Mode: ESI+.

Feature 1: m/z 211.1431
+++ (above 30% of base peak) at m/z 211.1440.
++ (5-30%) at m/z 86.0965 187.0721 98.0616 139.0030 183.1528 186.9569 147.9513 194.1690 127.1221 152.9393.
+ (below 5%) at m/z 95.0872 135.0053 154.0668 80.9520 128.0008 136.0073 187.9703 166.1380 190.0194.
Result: Ion formula C11H19N2O2+; adduct and structure open. A better scan would help confirm this. Eluted at 3.7 min.

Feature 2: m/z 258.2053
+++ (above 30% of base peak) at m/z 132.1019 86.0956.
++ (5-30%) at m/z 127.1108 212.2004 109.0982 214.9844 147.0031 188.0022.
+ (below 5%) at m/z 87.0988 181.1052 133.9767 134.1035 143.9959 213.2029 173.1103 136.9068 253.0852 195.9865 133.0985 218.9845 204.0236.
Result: Ion C14H28NO3+, likely [M+H]+ of C14H27NO3; structure open. Likely class: Carboxylic acids and derivatives. A better scan would help confirm this. Estimated probability 0.83. Eluted at 3.7 min.
Structure candidates for C14H27NO3 [M+H]+, most likely first: 3-methyl-2-(octanoylamino)pentanoic acid, CCCCCCCC(=O)NC(C(=O)O)C(C)CC (in silico), p=0.10; Leu-C8:0, CCCCCCCC(=O)NC(CC(C)C)C(=O)O, p=0.09; 2-(octanoylamino)hexanoic acid, CCCCCCCC(=O)NC(CCCC)C(=O)O, p=0.04; not listed, p=0.77

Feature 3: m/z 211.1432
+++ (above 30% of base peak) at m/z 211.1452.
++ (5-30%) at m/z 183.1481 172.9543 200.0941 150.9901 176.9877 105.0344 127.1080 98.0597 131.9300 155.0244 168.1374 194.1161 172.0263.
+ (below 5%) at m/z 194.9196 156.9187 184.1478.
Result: Neutral losses: NH3 to 194.1161, CO to 183.1481, HNCO to 168.1374. Eluted at 3.7 min.

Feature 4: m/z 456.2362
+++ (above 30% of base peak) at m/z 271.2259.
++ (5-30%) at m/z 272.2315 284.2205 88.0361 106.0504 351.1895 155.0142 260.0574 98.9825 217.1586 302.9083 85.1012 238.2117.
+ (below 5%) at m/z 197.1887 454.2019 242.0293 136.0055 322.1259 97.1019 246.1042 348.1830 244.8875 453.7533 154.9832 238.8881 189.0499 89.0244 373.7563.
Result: Likely the lipid LPS 13:0 (C19H38NO9P, [M+H]+). Estimated probability 0.76. Eluted at 3.8 min.

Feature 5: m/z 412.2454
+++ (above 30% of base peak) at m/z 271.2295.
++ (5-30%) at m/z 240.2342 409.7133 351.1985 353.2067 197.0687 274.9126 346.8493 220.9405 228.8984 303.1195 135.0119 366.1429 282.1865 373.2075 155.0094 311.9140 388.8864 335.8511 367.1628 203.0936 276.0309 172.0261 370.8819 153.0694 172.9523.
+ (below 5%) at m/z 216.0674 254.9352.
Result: Ion formula C18H39NO7P+; adduct and structure open. Eluted at 3.8 min.

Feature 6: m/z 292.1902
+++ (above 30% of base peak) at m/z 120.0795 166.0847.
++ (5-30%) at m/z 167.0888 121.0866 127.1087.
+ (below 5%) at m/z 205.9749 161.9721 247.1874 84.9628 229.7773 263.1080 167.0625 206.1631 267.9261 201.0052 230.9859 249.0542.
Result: Ion C17H26NO3+, likely [M+H]+ of C17H25NO3; structure open. Likely class: Carboxylic acids and derivatives. A better scan would help confirm this. Estimated probability 0.92. Eluted at 3.8 min.
Structure candidates for C17H25NO3 [M+H]+, most likely first: Phe-C8:0, CCCCCCCC(=O)NC(Cc1ccccc1)C(=O)O, p=0.17; not listed, p=0.83

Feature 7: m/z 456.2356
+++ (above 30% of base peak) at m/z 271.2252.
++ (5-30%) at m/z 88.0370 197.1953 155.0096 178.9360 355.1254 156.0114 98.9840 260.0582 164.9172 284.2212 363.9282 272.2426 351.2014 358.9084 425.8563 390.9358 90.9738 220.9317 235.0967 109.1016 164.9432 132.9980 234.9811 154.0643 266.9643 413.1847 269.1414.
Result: Likely the lipid LPS 13:0 (C19H38NO9P, [M+H]+). A better scan would help confirm this. Estimated probability 0.75. Eluted at 3.8 min.

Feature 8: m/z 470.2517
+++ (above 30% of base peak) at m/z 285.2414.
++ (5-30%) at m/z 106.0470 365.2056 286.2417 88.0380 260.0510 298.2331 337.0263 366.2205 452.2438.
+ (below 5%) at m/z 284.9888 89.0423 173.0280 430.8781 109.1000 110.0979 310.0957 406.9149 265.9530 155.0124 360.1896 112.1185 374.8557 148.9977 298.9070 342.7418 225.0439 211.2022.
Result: Tentatively the lipid LPS 14:0 (C20H40NO9P, [M+H]+). Estimated probability 0.62. Eluted at 4.1 min.

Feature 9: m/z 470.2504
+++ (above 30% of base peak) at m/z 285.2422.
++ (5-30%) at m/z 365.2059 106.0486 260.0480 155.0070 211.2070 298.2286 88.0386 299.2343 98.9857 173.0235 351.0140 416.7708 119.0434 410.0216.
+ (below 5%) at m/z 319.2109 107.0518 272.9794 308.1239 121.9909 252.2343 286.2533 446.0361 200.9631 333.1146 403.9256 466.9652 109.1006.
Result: Main product ions: 365.2059 C17H34O6P+, 285.2422 C17H33O3+, 106.0486 C3H8NO3+, 88.0386 C3H6NO2+. Tentatively the lipid LPS 14:0 (C20H40NO9P, [M+H]+). Estimated probability 0.55. Eluted at 4.1 min.

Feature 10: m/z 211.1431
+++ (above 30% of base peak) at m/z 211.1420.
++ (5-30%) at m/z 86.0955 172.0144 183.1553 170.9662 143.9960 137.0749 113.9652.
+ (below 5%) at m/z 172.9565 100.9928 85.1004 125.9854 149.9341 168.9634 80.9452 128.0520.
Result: Ion formula C11H19N2O2+; adduct and structure open. A better scan would help confirm this. Eluted at 4.2 min.

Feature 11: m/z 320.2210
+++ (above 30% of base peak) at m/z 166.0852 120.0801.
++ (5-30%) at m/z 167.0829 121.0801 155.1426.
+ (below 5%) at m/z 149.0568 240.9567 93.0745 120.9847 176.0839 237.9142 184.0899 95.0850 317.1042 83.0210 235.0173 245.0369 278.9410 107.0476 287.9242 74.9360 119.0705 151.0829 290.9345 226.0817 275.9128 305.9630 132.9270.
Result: Tentatively Phe-C10:0, CCCCCCCCCC(=O)NC(Cc1ccccc1)C(=O)O or a related isomer (C19H29NO3, [M+H]+). Likely class: Carboxylic acids and derivatives. A better scan would help confirm this. Estimated probability 0.69. Eluted at 4.5 min.
Structure candidates for C19H29NO3 [M+H]+, most likely first: Phe-C10:0, CCCCCCCCCC(=O)NC(Cc1ccccc1)C(=O)O, p=0.39; 2-(3,7-dimethyloctanoylamino)-3-phenylpropanoic acid, CC(C)CCCC(C)CC(=O)NC(Cc1ccccc1)C(=O)O, p=0.03; not listed, p=0.58

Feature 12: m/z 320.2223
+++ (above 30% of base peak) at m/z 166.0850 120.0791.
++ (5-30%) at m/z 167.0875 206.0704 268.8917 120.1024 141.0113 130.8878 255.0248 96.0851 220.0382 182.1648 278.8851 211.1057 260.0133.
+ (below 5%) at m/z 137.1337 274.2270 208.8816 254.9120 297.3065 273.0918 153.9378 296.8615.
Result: Ion C19H30NO3+, likely [M+H]+ of C19H29NO3; structure open. A better scan would help confirm this. Estimated probability 0.86. Eluted at 4.5 min.

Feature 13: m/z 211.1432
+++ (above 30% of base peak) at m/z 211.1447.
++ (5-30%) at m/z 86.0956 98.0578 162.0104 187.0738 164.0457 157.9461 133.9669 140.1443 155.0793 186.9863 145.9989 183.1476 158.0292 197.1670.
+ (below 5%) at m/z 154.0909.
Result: Fragment formulas: 183.1476 C10H19N2O+, 86.0956 C5H12N+. Ion formula probably C11H19N2O2+. Eluted at 4.8 min.

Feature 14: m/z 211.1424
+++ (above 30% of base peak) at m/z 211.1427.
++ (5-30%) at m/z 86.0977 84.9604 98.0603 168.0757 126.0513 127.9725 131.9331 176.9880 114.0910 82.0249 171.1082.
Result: Ion formula C11H19N2O2+; adduct and structure open. A better scan would help confirm this. Eluted at 4.8 min.

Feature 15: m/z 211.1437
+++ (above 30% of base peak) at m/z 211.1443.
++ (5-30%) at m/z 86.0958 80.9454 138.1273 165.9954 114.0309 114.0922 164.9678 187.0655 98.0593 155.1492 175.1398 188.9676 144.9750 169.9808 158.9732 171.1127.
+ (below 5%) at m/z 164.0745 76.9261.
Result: Fragment formulas: 171.1127 C8H15N2O2+, 138.1273 C9H16N+, 98.0593 C5H8NO+, 86.0958 C5H12N+. Ion C11H19N2O2+, likely [M+H]+ of C11H18N2O2; structure open. Eluted at 4.8 min.

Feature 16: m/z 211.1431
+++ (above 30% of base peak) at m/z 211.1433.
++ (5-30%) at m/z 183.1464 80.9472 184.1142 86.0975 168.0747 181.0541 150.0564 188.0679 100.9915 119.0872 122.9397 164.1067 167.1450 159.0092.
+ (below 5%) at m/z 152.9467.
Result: Ion formula C11H19N2O2+; adduct and structure open. A better scan would help confirm this. Eluted at 5.0 min.

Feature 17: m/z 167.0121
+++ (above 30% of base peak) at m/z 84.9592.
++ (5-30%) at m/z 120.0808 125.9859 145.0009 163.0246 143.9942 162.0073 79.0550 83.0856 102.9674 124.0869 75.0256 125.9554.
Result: Likely inorganic or metal-containing ion. Estimated probability 0.80. Eluted at 5.3 min.

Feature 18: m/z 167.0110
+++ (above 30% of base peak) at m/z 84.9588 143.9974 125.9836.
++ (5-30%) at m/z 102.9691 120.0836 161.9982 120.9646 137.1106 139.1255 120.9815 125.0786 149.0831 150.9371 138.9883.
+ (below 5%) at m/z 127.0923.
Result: Likely inorganic or metal-containing ion. Estimated probability 0.80. Eluted at 5.3 min.

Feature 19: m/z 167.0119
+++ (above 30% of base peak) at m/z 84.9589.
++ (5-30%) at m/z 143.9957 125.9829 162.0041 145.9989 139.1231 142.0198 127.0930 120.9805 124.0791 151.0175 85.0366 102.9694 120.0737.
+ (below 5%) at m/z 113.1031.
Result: Likely inorganic or metal-containing ion. Estimated probability 0.80. Eluted at 5.3 min.

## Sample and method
Study organism: Homo sapiens
Instrument: maXis
Method: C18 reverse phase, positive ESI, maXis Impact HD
Medium: tryptic soy broth
Strain: Selenomonas noxia F0398
Setting: anaerobic
Extract: SPE, 100% methanol elution
Material: culture supernatant
Study: HMP cultures full set
MassIVE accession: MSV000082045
